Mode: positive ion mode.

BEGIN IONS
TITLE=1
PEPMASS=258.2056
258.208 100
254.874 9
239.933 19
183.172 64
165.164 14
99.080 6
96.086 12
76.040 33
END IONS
Composition C14H28NO3+; not identified further. tR 5.4 min.

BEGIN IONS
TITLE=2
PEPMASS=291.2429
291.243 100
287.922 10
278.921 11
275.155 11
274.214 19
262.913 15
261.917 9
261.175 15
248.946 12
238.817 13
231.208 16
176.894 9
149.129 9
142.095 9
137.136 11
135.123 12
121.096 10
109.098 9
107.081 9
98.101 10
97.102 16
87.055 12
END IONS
Low-mass fragments fit 97.102 C7H13+, 87.055 C3H7N2O+. Formula: undetermined. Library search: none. tR 5.7 min.

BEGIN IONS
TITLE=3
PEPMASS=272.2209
272.224 31 C15H30NO3+ (precursor)
255.118 3
254.209 4 C15H28NO2+ (H2O lost)
252.967 5
252.954 5
246.939 5
234.955 13
226.121 5
217.890 4
203.061 4
185.907 4
183.174 11 C12H23O+ (C3H7NO2 lost)
183.100 7
169.017 3
157.121 4
155.178 4
140.956 4
123.115 4
95.104 4
92.064 5
90.056 100 C3H8NO2+
84.964 4
END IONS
Ion C15H30NO3+, likely [M+H]+ of C15H29NO3; structure open. This scan alone may not settle the call. (p = 0.77). tR 5.7 min.

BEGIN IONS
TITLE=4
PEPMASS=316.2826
316.285 26 C18H38NO3+ (precursor)
309.042 3
298.292 5
296.189 3
287.929 3
278.172 5
273.133 4
259.901 3
242.236 3
241.232 14
240.233 100 C15H30NO+ (C3H8O2 lost)
230.193 3
200.030 3
185.901 3
175.074 4
106.048 3
END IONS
Tentative composition C18H38NO3+. This scan alone may not settle the call. (p = 0.69). tR 5.8 min.
Chance of each structure for C18H37NO3 [M+H]+: N,N-bis(2-hydroxyethyl)tetradecanamide, CCCCCCCCCCCCCC(=O)N(CCO)CCO (21%); something else (79%)

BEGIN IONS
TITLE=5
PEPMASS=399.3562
399.358 24 C23H47N2O3+ (precursor)
297.298 22
296.294 100 C19H38NO+
END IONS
Likely pendecamaine, CCCCCCCCCCCCCCCC(=O)NCCC[N+](C)(C)CC(=O)[O-] or a close isomer (C23H46N2O3, [M+H]+). (p = 0.80). tR 5.8 min.
Chance of each structure for C23H46N2O3 [M+H]+: pendecamaine, CCCCCCCCCCCCCCCC(=O)NCCC[N+](C)(C)CC(=O)[O-] (80%); something else (20%)

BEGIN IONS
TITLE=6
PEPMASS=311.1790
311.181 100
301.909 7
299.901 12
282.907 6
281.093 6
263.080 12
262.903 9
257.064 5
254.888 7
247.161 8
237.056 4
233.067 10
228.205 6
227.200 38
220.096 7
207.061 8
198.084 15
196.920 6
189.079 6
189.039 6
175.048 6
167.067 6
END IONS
Losses from the precursor: CH2O2 + H2O to 247.161. Formula: undetermined. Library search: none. tR 5.9 min.

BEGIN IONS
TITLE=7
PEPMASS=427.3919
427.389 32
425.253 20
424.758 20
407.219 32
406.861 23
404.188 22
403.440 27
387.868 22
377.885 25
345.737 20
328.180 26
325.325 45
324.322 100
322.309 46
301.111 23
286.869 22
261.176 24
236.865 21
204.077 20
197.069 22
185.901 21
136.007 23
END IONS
Composition C25H51N2O3+; not identified further. This scan alone may not settle the call. Some main peaks are unassigned, so the spectrum may be mixed. tR 6.1 min.

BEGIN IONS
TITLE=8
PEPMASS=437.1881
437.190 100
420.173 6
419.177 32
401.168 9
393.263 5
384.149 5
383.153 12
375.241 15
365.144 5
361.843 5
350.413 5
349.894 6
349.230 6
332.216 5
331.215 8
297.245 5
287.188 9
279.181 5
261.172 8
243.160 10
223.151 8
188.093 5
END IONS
Losses from the precursor: H2O to 419.177, 2 H2O to 401.168, 3 H2O to 383.153. Formula: undetermined. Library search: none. tR 6.1 min.

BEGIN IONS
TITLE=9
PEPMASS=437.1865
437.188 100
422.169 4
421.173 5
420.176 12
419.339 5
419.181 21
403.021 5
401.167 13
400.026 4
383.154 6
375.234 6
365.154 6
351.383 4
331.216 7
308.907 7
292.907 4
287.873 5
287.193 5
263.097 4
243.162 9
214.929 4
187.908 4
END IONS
Losses from the precursor: 2 H2O to 401.167, 3 H2O to 383.154. Formula: undetermined. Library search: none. tR 6.2 min.

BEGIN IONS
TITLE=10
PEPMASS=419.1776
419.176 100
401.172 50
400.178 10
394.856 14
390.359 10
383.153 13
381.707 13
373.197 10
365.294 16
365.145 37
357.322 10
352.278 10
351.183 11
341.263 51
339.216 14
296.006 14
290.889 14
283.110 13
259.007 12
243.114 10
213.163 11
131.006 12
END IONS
Losses from the precursor: 2 H2O to 383.153, 3 H2O to 365.145. Formula: undetermined. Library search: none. tR 6.2 min.

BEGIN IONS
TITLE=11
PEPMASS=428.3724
428.373 100 C25H50NO4+ (precursor)
324.326 9 C21H42NO+
311.283 1
310.282 12
309.278 61 C20H37O2+
END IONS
[M]+ of C25H50NO4; a weak lead is CCCCCCCCC=CCCCCCCCC(=O)OCC[N+](C)(CCO)CCO or something close to it. (p = 0.59). tR 6.2 min.
Chance of each structure for C25H50NO4 [M]+: CCCCCCCCC=CCCCCCCCC(=O)OCC[N+](C)(CCO)CCO (59%); something else (41%)

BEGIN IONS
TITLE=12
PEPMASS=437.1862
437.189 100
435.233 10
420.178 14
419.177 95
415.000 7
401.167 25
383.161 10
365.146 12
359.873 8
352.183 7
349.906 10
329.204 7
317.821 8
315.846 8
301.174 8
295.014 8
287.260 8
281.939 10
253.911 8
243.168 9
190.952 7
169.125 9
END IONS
Losses from the precursor: H2O to 419.177, 2 H2O to 401.167. Formula candidates: C19H35O7P2+ (score 0.36, explains 57%). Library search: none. tR 6.2 min.

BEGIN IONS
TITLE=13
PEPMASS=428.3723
428.374 100 C25H50NO4+ (precursor)
325.331 2
324.325 4 C21H42NO+
311.283 2
310.282 10
309.279 52 C20H37O2+
END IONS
[M]+ of C25H50NO4; a weak lead is CCCCCCCCC=CCCCCCCCC(=O)OCC[N+](C)(CCO)CCO or something close to it. (p = 0.59). tR 6.2 min.
Chance of each structure for C25H50NO4 [M]+: CCCCCCCCC=CCCCCCCCC(=O)OCC[N+](C)(CCO)CCO (59%); something else (41%)

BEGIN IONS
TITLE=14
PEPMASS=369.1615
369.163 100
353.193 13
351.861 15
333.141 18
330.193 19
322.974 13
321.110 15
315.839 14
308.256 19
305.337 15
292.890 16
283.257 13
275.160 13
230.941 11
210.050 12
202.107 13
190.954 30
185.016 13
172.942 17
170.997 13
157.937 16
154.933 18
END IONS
Losses from the precursor: 2 H2O to 333.141. Formula: undetermined. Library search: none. tR 6.3 min.

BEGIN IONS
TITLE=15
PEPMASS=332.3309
332.331 100 C23H42N+ (precursor)
330.231 1
315.778 2
311.913 2
307.889 3
298.206 2
295.915 1
258.878 1
250.087 3
241.284 2
241.204 1
240.269 33 C16H34N+ (C7H8 lost)
196.913 2
92.059 2
91.054 14 C7H7+
END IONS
Benzyl-dimethyl-tetradecylammonium, CCCCCCCCCCCCCC[N+](C)(C)Cc1ccccc1 or a close isomer (C23H42N, [M]+). Likely class: Benzene and substituted derivatives. This scan alone may not settle the call. (p = 0.91). tR 6.3 min.
Chance of each structure: Benzyl-dimethyl-tetradecylammonium, CCCCCCCCCCCCCC[N+](C)(C)Cc1ccccc1 as [M]+ (39%); N-benzylhexadecan-1-amine, CCCCCCCCCCCCCCCCNCc1ccccc1 as [M+H]+ (5%); Piptamine(antibiotic), CCCCCCCCCCCCCCCN(C)Cc1ccccc1 as [M+H]+ (5%); something else (51%)

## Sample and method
Species: Homo sapiens
MS platform: maXis
Sample: method: C18 reverse phase, ESI positive, maXis; clinical group: healthy; extract: ethanol-water 1:1; material: facial skin swab
Project: Shiseido skin samples
Keywords: skin, beauty products
